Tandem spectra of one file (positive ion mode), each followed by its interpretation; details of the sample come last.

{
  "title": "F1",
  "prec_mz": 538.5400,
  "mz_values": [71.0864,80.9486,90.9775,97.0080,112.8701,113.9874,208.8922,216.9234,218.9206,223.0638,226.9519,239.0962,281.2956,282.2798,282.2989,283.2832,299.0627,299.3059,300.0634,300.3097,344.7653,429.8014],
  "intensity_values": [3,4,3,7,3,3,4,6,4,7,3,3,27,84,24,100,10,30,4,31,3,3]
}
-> The ion is C34H69N2O2+. The selected precursor is its M+1 isotope peak. Observed at 797 s. Energy setting: 27.5.

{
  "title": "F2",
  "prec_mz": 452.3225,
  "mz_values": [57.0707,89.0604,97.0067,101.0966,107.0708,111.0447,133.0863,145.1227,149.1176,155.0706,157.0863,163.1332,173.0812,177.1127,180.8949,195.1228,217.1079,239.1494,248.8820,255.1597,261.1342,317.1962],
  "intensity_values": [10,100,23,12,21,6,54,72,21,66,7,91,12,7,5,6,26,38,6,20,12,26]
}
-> Likely Bis[2-(2-butoxyethoxy)ethyl] hexandioate, CCCCOCCOCCOC(=O)CCCCC(=O)OCCOCCOCCCC (C22H42O8, [M+NH4]+). Observed at 797 s. Energy setting: 27.5.
Peaks: m/z 239.1494 C10H23O6+; m/z 217.1079 C10H17O5+; m/z 195.1228 C8H19O5+; m/z 177.1127 C8H17O4+; m/z 173.0812 C8H13O4+; m/z 163.1332 C8H19O3+; m/z 157.0863 C8H13O3+; m/z 155.0706 C8H11O3+; m/z 149.1176 C7H17O3+; m/z 145.1227 C8H17O2+; m/z 133.0863 C6H13O3+; m/z 111.0447 C6H7O2+; m/z 107.0708 C4H11O3+; m/z 101.0966 C6H13O+; m/z 89.0604 C4H9O2+; m/z 57.0707 C4H9+
Candidates for C22H42O8 [M+NH4]+, with the chance of each: Bis[2-(2-butoxyethoxy)ethyl] hexandioate, CCCCOCCOCCOC(=O)CCCCC(=O)OCCOCCOCCCC (71%); none of these (29%)

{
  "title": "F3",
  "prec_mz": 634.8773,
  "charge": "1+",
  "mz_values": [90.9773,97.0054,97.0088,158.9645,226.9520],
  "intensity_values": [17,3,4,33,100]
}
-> Reads as inorganic or metal-containing ion. Observed at 797 s. Energy setting: 27.5.

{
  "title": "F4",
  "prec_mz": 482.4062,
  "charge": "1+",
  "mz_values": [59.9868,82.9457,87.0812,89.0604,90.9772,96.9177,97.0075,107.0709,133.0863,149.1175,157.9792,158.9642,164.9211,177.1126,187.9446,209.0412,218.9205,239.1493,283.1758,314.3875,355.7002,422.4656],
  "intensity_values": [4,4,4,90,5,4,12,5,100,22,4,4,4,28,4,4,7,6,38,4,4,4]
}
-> C25H56NO7+; most likely C25H52O7 as [M+NH4]+. No structure assigned. Likely class: Organooxygen compounds. Observed at 798 s. Energy setting: 27.5.
Peaks: m/z 283.1758 C12H27O7+; m/z 239.1493 C10H23O6+; m/z 149.1175 C7H17O3+; m/z 107.0709 C4H11O3+; m/z 87.0812 C5H11O+
Candidates for C25H52O7 [M+NH4]+, with the chance of each: CCCCCCCCCCCCCOCCOCCOCCOCCOCCOCCO (27%); CCCCCCCCCCCC(C)OCCOCCOCCOCCOCCOCCO (in silico) (8%); none of these (65%)

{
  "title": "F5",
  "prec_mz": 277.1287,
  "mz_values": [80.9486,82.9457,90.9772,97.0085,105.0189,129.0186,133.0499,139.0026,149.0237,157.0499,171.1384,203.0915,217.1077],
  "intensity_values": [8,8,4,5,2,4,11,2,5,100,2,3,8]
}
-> Likely Triethyl citrate, CCOC(=O)CC(O)(CC(=O)OCC)C(=O)OCC (C12H20O7, [M+H]+). Likely class: Carboxylic acids and derivatives. Observed at 799 s. Energy setting: 27.5.
Peaks: m/z 217.1077 C10H17O5+ (C2H4O2 lost); m/z 157.0499 C7H9O4+; m/z 149.0237 C8H5O3+; m/z 133.0499 C5H9O4+; m/z 129.0186 C5H5O4+
Candidates for C12H20O7 [M+H]+, with the chance of each: Triethyl citrate, CCOC(=O)CC(O)(CC(=O)OCC)C(=O)OCC (88%); none of these (12%)

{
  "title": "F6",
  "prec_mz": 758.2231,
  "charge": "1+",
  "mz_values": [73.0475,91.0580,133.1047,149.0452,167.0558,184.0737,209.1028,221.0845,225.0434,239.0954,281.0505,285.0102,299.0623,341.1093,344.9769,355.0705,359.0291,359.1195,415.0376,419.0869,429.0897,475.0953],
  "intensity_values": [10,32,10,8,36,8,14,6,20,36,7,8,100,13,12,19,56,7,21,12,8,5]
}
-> Reads as siloxane background ion. Observed at 800 s. Energy setting: 27.5.

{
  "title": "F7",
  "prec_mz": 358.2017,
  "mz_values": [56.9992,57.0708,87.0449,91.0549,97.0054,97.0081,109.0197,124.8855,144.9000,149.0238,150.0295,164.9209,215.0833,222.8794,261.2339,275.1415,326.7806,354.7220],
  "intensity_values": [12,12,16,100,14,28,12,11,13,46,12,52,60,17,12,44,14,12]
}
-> Tentative composition C21H28NO4+. A better scan would help confirm this. Much of the strong signal is not assigned to this ion. Observed at 801 s. Energy setting: 27.5.

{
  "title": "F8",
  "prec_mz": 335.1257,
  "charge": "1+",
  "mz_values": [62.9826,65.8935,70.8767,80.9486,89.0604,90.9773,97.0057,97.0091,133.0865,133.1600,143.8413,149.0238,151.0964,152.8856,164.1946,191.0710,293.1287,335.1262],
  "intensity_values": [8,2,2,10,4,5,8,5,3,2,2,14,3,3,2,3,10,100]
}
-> The ion is C19H20NaO4+. This ion alone may not settle the call. Observed at 801 s. Energy setting: 27.5.

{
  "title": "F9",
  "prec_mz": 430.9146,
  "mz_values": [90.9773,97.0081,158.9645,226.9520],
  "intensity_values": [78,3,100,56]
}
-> Likely salt cluster ion: C6H6O12Na7+. Observed at 803 s. Energy setting: 27.5.

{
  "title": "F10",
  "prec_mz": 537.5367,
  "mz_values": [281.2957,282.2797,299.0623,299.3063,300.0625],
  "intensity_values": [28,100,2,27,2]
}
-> Likely N-[2-(hexadecanoylamino)ethyl]hexadecanamide, CCCCCCCCCCCCCCCC(=O)NCCNC(=O)CCCCCCCCCCCCCCC or a close isomer (C34H68N2O2, [M+H]+). Likely class: Fatty Acyls. Observed at 804 s. Energy setting: 27.5.
Peaks: m/z 299.3063 C18H39N2O+; m/z 282.2797 C18H36NO+; m/z 281.2957 C18H37N2+
Candidates for C34H68N2O2 [M+H]+, with the chance of each: N-[2-(hexadecanoylamino)ethyl]hexadecanamide, CCCCCCCCCCCCCCCC(=O)NCCNC(=O)CCCCCCCCCCCCCCC (73%); 2-hexyl-N-[2-(2-hexyldecanoylamino)ethyl]decanamide, CCCCCCCCC(CCCCCC)C(=O)NCCNC(=O)C(CCCCCC)CCCCCCCC (4%); none of these (23%)

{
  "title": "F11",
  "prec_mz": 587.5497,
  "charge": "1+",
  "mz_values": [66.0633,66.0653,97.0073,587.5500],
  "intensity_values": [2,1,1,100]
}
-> The ion is C36H72N2NaO2+. This ion alone may not settle the call. Observed at 804 s. Energy setting: 27.5.

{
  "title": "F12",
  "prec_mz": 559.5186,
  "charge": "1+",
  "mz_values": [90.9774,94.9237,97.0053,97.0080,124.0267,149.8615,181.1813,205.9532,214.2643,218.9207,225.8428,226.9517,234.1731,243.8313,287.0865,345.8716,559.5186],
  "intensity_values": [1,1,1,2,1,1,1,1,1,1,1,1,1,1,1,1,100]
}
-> The ion is C34H68N2NaO2+. This ion alone may not settle the call. Observed at 805 s. Energy setting: 27.5.

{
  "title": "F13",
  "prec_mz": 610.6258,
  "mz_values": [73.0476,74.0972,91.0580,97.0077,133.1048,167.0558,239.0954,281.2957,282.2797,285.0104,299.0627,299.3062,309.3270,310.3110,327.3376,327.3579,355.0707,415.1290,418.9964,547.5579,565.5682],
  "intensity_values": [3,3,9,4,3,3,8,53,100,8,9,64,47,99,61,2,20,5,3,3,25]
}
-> Neutral losses: C2H7N to 565.5682. Formula candidates: C38H80N3O2+, score 0.69. If C38H80N3O2+: assigned ions: 565.5682 C36H73N2O2+, 327.3376 C20H43N2O+, 310.3110 C20H40NO+, 309.3270 C20H41N2+, 299.3062 C18H39N2O+, 282.2797 C18H36NO+, 281.2957 C18H37N2+. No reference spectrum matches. Observed at 806 s. Energy setting: 27.5.

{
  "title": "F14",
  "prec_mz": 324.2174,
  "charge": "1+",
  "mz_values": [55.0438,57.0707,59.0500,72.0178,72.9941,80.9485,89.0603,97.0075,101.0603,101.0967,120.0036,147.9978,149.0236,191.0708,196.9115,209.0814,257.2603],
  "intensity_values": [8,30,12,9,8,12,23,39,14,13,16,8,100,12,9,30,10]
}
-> C18H30NO4+; most likely C18H26O4 as [M+NH4]+. No structure assigned. Likely class: Benzene and substituted derivatives. Observed at 806 s. Energy setting: 27.5.
Peaks: m/z 209.0814 C11H13O4+; m/z 149.0236 C8H5O3+; m/z 101.0967 C6H13O+; m/z 101.0603 C5H9O2+; m/z 59.0500 C3H7O+; m/z 57.0707 C4H9+
Candidates for C18H26O4 [M+NH4]+, with the chance of each: 2-O-heptyl 1-O-propyl benzene-1,2-dicarboxylate, CCCCCCCOC(=O)c1ccccc1C(=O)OCCC (16%); CCCOC(=O)c1ccccc1C(=O)OC(C(C)C)C(C)C (6%); 4-O-heptyl 1-O-propyl benzene-1,4-dicarboxylate, CCCCCCCOC(=O)c1ccc(C(=O)OCCC)cc1 (5%); 3-O-heptyl 1-O-propyl benzene-1,3-dicarboxylate, CCCCCCCOC(=O)c1cccc(C(=O)OCCC)c1 (3%); none of these (70%)

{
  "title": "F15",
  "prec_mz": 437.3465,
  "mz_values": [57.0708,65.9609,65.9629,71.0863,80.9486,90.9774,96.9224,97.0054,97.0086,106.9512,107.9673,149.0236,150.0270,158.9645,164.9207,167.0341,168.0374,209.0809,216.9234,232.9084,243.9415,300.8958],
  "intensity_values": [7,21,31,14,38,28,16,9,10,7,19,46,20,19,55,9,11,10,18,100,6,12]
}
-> The ion is C26H46NO4+. The selected precursor is its M+1 isotope peak. Observed at 807 s. Energy setting: 27.5.

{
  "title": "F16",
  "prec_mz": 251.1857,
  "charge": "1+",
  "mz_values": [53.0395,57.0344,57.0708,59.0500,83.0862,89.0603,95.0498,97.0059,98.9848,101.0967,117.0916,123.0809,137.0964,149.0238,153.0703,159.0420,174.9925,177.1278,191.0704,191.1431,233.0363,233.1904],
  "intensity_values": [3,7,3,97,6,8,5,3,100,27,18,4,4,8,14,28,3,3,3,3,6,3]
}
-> C12H27O5+; most likely C12H26O5 as [M+H]+. No structure assigned. The spectrum may be mixed. Observed at 807 s. Energy setting: 27.5.

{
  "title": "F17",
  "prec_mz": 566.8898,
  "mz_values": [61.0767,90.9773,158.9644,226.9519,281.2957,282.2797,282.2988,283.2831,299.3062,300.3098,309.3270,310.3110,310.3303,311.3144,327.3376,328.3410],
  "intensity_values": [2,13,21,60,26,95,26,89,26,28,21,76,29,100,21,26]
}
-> Likely salt cluster ion: C8O8F12Na5+. A better scan would help confirm this. The spectrum may be mixed. Observed at 808 s. Energy setting: 27.5.

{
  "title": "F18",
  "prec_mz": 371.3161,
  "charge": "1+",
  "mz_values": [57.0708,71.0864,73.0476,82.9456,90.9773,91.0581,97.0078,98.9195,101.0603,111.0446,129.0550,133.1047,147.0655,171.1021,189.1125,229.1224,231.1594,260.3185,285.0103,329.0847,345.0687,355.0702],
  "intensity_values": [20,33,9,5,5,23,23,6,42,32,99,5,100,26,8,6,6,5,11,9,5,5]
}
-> [M+H]+ of C22H42O4; best candidate, uncertain: Di(2-ethylhexyl) adipate, CCCCC(CC)COC(=O)CCCCC(=O)OCC(CC)CCCC. Likely class: Fatty Acyls. Observed at 808 s. Energy setting: 27.5.
Peaks: m/z 231.1594 C12H23O4+; m/z 189.1125 C9H17O4+; m/z 171.1021 C9H15O3+; m/z 147.0655 C6H11O4+; m/z 129.0550 C6H9O3+; m/z 111.0446 C6H7O2+; m/z 101.0603 C5H9O2+; m/z 71.0864 C5H11+; m/z 57.0708 C4H9+
Candidates for C22H42O4 [M+H]+, with the chance of each: Di(2-ethylhexyl) adipate, CCCCC(CC)COC(=O)CCCCC(=O)OCC(CC)CCCC (66%); Dioctyl adipate, CCCCCCCCOC(=O)CCCCC(=O)OCCCCCCCC (8%); none of these (26%)

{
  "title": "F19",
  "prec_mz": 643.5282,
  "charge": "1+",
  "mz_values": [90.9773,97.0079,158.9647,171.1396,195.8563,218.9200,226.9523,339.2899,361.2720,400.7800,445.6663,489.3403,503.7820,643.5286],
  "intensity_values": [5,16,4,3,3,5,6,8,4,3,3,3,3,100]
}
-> The ion is C39H72NaO5+. This ion alone may not settle the call. Observed at 808 s. Energy setting: 27.5.

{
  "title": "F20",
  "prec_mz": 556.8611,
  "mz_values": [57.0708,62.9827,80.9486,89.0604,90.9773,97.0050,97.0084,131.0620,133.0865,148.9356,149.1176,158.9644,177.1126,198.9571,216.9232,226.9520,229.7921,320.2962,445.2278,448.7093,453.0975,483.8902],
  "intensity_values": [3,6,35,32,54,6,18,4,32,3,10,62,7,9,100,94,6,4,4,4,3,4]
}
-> Reads as inorganic or metal-containing ion. Observed at 809 s. Energy setting: 27.5.

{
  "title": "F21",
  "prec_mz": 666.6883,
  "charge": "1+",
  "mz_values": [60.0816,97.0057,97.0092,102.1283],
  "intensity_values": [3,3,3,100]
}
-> Small ions: 102.1283 C6H16N+. Formula candidates: C42H88N3O2+, score 0.34. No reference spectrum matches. Observed at 809 s. Energy setting: 27.5.

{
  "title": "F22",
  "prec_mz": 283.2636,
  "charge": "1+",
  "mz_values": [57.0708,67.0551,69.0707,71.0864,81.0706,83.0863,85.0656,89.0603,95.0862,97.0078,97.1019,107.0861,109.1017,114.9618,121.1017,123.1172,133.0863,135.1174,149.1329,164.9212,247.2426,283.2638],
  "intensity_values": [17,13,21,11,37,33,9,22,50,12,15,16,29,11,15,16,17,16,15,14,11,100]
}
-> C18H35O2+; most likely C18H34O2 as [M+H]+. No structure assigned. Observed at 809 s. Energy setting: 27.5.
Peaks: m/z 283.2638 C18H35O2+ (precursor); m/z 247.2426 C18H31+ (2 H2O lost); m/z 149.1329 C11H17+; m/z 135.1174 C10H15+; m/z 123.1172 C9H15+; m/z 121.1017 C9H13+; m/z 109.1017 C8H13+; m/z 107.0861 C8H11+; m/z 97.1019 C7H13+; m/z 95.0862 C7H11+; m/z 85.0656 C5H9O+; m/z 83.0863 C6H11+; m/z 81.0706 C6H9+; m/z 71.0864 C5H11+; m/z 69.0707 C5H9+; m/z 67.0551 C5H7+; m/z 57.0708 C4H9+

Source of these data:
Organism: Homo sapiens
Instrument: Thermo Q Exactive Orbitrap
Study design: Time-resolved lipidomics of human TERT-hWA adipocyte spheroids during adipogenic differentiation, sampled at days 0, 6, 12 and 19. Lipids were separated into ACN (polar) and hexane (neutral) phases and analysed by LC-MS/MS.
Run details: treatment: adipogenic differentiation cocktail; material: Adipocyte spheroids; time: day 19; method: ACN phase; reversed phase C18; positive mode; strain: TERT-hWA; extract: ACN phase
Project: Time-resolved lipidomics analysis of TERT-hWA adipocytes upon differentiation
